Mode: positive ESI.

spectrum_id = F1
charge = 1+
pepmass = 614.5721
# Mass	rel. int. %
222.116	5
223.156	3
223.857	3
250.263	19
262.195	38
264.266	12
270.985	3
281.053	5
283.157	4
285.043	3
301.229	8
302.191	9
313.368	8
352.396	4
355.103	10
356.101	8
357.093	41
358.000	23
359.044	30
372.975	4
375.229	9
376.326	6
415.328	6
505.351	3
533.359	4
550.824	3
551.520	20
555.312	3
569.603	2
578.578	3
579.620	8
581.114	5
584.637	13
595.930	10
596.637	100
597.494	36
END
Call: Best ion formula, uncertain: C37H76NO5+. Some main peaks are unassigned, so the spectrum may be mixed. tR 59.8 min.

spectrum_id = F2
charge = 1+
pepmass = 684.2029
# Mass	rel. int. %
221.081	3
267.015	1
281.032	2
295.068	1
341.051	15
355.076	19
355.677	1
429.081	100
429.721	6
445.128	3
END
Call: Reads as siloxane background ion. A better scan would help confirm this. Estimated probability 0.93. tR 59.9 min.

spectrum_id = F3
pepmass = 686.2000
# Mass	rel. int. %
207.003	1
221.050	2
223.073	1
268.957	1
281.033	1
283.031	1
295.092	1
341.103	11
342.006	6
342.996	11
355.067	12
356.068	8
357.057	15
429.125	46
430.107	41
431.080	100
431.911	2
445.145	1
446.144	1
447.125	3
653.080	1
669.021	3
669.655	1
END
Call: Reads as siloxane background ion. A better scan would help confirm this. Estimated probability 0.93. tR 59.9 min.

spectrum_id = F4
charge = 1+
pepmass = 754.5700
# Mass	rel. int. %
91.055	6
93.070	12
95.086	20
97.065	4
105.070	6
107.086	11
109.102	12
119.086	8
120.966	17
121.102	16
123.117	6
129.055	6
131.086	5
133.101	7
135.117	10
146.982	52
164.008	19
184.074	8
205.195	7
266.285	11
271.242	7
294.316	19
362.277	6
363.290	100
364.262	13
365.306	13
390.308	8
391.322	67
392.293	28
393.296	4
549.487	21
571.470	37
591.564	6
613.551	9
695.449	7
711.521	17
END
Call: Best ion formula, uncertain: C43H81NO7P+. Estimated probability 0.87. tR 60.0 min.
Peak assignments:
- 711.521 C40H74NO7P+•
- 549.487 C35H65O4+
- 392.293 C20H43NO4P+
- 391.322 C25H43O3+
- 365.306 C23H41O3+
- 364.262 C18H39NO4P+
- 363.290 C23H39O3+
- 294.316 C20H40N+
- 271.242 C20H31+
- 266.285 C18H36N+
- 205.195 C15H25+
- 184.074 C5H15NO4P+
- 135.117 C10H15+
- 133.101 C10H13+
- 131.086 C10H11+
- 129.055 C6H9O3+
- 123.117 C9H15+
- 121.102 C9H13+
- 119.086 C9H11+
- 109.102 C8H13+
- 107.086 C8H11+
- 105.070 C8H9+
- 97.065 C6H9O+
- 95.086 C7H11+
- 93.070 C7H9+
- 91.055 C7H7+

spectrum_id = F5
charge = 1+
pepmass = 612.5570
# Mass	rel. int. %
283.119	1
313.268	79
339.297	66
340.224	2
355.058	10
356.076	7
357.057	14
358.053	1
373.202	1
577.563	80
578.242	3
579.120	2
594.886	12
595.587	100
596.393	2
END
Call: The ion is C37H74NO5+. A better scan would help confirm this. Some main peaks are unassigned, so the spectrum may be mixed. tR 60.0 min.

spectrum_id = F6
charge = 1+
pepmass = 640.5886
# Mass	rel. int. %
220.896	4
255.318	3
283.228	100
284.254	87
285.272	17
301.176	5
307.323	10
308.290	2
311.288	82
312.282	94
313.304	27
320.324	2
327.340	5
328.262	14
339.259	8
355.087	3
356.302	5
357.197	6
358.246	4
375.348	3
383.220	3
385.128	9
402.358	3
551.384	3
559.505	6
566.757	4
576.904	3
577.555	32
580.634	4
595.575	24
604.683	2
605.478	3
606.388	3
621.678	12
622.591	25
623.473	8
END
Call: Best ion formula, uncertain: C39H78NO5+. tR 60.1 min.

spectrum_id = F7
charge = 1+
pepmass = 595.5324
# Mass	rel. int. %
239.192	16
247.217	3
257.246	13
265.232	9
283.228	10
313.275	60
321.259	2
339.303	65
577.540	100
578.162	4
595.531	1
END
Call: Best ion formula, uncertain: C37H71O5+. A better scan would help confirm this. Some main peaks are unassigned, so the spectrum may be mixed. tR 60.2 min.

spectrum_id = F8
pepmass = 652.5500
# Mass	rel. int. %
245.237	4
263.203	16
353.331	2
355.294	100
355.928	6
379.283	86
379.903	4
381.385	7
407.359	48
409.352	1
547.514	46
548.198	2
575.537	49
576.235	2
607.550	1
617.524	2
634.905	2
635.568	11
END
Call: The ion is C39H74NO6+. A better scan would help confirm this. tR 60.3 min.

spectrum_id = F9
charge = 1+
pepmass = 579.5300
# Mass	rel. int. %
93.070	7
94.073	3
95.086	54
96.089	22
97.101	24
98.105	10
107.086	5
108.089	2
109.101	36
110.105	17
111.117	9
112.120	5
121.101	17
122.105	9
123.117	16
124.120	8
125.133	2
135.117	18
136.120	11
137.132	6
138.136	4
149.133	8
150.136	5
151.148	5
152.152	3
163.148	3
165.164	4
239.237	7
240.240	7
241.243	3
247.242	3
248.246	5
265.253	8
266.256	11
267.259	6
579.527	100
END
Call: Low-mass fragments fit 165.164 C12H21+, 163.148 C12H19+, 149.133 C11H17+, 137.132 C10H17+, 135.117 C10H15+, 123.117 C9H15+, 121.101 C9H13+, 111.117 C8H15+, 109.101 C8H13+, 107.086 C8H11+, 97.101 C7H13+, 95.086 C7H11+, 93.070 C7H9+. tR 60.3 min.

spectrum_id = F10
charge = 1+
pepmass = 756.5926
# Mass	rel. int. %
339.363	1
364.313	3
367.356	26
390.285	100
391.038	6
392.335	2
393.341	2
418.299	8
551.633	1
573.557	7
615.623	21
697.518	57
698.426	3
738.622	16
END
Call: The ion is C43H83NO7P+. A better scan would help confirm this. tR 60.3 min.

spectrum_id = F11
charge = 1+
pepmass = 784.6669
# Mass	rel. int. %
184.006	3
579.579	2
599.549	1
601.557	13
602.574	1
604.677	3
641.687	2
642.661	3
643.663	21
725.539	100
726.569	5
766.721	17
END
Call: The ion is C46H90NO8+. A better scan would help confirm this. Some main peaks are unassigned, so the spectrum may be mixed. tR 60.3 min.

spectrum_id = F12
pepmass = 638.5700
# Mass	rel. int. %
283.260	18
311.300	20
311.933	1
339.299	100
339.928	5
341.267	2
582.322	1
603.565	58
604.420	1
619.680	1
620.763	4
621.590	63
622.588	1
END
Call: Best ion formula, uncertain: C39H76NO5+. Some main peaks are unassigned, so the spectrum may be mixed. tR 60.4 min.

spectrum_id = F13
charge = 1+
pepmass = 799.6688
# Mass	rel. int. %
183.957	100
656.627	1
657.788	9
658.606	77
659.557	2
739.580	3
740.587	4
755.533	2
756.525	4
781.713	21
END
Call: Best ion formula, uncertain: C46H92N2O6P+. A better scan would help confirm this. tR 60.4 min.

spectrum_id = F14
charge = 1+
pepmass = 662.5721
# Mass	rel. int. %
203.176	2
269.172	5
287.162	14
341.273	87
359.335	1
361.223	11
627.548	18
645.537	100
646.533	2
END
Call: The ion is C41H76NO5+. A better scan would help confirm this. tR 60.5 min.

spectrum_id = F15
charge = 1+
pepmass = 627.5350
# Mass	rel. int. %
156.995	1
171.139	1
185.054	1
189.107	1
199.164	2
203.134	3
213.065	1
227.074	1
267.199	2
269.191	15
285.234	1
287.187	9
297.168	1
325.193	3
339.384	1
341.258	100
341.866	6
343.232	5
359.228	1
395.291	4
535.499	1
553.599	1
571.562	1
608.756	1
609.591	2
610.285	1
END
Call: Best ion formula, uncertain: C41H71O4+. A better scan would help confirm this. Some main peaks are unassigned, so the spectrum may be mixed. tR 60.6 min.

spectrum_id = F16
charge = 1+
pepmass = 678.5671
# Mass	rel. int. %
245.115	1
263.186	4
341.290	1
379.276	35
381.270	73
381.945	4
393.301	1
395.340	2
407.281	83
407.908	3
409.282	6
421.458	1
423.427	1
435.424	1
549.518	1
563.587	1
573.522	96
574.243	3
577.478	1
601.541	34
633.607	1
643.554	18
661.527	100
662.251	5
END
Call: The ion is C41H76NO6+. A better scan would help confirm this. tR 60.6 min.

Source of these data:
Organism or sample type: Mus musculus
Acquired on: LTQ Orbitrap Velos
Preparation in this study: MPLEx chloroform/methanol extraction of homogenized lung; lipid (organic) phase analyzed by LC-MS/MS on LTQ Orbitrap Velos, positive mode.
Method: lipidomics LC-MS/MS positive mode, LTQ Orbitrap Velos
Time: 2 days
Material: lung
Study: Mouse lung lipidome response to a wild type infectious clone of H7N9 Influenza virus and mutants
